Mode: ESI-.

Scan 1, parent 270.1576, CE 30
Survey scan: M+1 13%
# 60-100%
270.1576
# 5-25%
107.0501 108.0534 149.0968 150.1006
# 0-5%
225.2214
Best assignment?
C18H21O2-; most likely C18H22O2 as [M-H]-. No structure assigned. Class: Benzene and substituted derivatives. What was isolated is the M+1 isotope of that ion. It comes off at 337 s.

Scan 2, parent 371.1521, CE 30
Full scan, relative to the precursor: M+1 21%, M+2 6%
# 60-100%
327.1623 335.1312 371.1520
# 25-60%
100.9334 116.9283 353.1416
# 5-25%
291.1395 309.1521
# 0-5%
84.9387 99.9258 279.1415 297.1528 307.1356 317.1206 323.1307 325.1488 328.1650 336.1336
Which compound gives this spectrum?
Likely metal adduct ion. It comes off at 336 s.

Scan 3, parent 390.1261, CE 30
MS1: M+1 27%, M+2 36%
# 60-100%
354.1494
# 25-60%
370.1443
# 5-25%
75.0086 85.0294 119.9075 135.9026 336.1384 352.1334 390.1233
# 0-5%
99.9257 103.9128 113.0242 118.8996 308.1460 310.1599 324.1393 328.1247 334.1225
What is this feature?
Neutral losses: HCl to 354.1494. Low-mass fragments fit 85.0294 C4H5O2-, 75.0086 C2H3O3-. It comes off at 337 s.

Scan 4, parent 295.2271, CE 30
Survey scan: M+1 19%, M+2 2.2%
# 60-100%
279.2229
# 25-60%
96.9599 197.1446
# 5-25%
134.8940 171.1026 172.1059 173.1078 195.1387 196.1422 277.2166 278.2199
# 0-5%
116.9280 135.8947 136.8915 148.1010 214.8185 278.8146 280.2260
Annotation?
Assigned ions: 277.2166 C18H29O2-, 195.1387 C12H19O2-. Ion formula C18H31O3-; adduct and structure open. Some main peaks are unassigned, so the spectrum may be mixed. It comes off at 342 s.

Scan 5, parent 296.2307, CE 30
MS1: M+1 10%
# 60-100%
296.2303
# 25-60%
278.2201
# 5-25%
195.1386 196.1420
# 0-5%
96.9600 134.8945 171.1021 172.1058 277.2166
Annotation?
Ion formula C18H31O3-; adduct and structure open. What was isolated is the M+1 isotope of that ion. It comes off at 341 s.

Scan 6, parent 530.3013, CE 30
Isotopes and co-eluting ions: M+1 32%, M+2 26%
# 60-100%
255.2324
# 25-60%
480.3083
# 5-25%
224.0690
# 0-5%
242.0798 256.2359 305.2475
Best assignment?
Likely the lipid LPC 16:0 (C24H50NO7P, [M+Cl]-). It comes off at 340 s.

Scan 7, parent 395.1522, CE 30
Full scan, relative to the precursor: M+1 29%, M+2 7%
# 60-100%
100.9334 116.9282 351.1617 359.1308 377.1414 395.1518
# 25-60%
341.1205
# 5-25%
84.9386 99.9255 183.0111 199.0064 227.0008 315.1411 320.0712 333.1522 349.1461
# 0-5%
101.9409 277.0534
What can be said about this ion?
Neutral losses: H2O to 377.1414, 2 H2O to 359.1308, CO2 to 351.1617, 3 H2O to 341.1205. It comes off at 341 s.

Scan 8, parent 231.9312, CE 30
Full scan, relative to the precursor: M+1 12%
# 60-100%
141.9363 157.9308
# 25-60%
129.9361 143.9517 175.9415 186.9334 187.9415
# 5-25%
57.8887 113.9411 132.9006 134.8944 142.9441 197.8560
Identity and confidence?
Likely inorganic or metal-containing ion. It comes off at 338 s.

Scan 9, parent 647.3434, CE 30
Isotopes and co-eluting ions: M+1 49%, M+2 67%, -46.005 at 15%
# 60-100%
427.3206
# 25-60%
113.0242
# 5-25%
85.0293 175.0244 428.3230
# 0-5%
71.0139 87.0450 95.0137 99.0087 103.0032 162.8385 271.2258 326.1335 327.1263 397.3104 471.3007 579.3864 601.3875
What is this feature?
Ion formula probably C35H51O11-. This ion alone may not settle the call. It comes off at 337 s.

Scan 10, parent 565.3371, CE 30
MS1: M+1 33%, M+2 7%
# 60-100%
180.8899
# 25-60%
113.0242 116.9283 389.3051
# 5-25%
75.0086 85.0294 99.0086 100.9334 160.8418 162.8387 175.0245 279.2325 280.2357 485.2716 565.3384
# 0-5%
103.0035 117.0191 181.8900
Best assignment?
Assigned ions: 389.3051 C25H41O3-, 175.0245 C6H7O6-, 113.0242 C5H5O3-. Ion formula probably C31H49O9-. Some main peaks are unassigned, so the spectrum may be mixed. It comes off at 338 s.

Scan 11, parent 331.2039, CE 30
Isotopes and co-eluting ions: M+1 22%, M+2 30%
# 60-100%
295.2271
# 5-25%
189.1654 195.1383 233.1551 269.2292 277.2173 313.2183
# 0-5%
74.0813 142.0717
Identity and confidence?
Ion formula probably C18H32ClO3-. A better scan would help confirm this. It comes off at 341 s.

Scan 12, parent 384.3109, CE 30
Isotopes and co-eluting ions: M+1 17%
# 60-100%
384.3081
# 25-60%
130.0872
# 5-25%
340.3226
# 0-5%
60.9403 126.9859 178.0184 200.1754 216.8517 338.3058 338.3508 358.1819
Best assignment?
Ranked ion formulas (unconfirmed): C22H42NO4- (score 0.86, explains 41%). The first would be C22H43NO4 as [M-H]-. Low-mass fragments fit 130.0872 C6H12NO2-. It comes off at 338 s.

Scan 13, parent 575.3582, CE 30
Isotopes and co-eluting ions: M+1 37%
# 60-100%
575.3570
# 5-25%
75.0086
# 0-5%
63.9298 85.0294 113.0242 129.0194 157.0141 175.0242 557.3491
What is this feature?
Fragment formulas: 175.0242 C6H7O6-, 157.0141 C6H5O5-, 129.0194 C5H5O4-, 113.0242 C5H5O3-, 85.0294 C4H5O2-, 75.0086 C2H3O3-. Ion formula probably C33H51O8-. It comes off at 339 s.
Possible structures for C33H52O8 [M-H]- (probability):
calcidiol 3-O-(beta-glucuronide), C=C1CCC(OC2OC(C(=O)O)C(O)C(O)C2O)CC1=CC=C1CCCC2(C)C1CCC2C(C)CCCC(C)(C)O (0.24)
calcidiol 25-O-(beta-glucuronide), C=C1CCC(O)CC1=CC=C1CCCC2(C)C1CCC2C(C)CCCC(C)(C)OC1OC(C(=O)O)C(O)C(O)C1O (0.17)
C=C1CC(O)CCC1=CC=C1CCCC2(C)C1CCC2C(C)CCCC(C)(C)OC1OC(C(=O)O)C(O)C(O)C1O (0.05)
other (0.54)

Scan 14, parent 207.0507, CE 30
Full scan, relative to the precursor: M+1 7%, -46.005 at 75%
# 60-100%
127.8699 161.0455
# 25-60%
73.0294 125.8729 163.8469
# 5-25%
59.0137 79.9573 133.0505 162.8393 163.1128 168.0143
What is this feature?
Ion formula C7H11O7-; adduct and structure open. It comes off at 338 s.

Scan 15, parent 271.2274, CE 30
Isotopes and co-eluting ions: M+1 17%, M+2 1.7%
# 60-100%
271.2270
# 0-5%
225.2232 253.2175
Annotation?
Ion formula C16H31O3-; adduct and structure open. A better scan would help confirm this. It comes off at 336 s.

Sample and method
Organism: Mus musculus
Acquired on: Thermo Orbitrap Exploris 120
Study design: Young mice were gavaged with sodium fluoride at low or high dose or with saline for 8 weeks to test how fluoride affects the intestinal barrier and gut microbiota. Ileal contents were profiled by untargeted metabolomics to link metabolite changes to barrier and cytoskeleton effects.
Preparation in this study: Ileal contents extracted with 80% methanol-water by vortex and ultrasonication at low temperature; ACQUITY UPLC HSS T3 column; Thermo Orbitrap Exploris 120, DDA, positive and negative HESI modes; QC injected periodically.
Sample: strain: C57BL/6J; extract: 80% methanol-water; dose: 24 mg/kg; treatment: sodium fluoride (gavage); material: ileal contents; time: 8 weeks
Dataset: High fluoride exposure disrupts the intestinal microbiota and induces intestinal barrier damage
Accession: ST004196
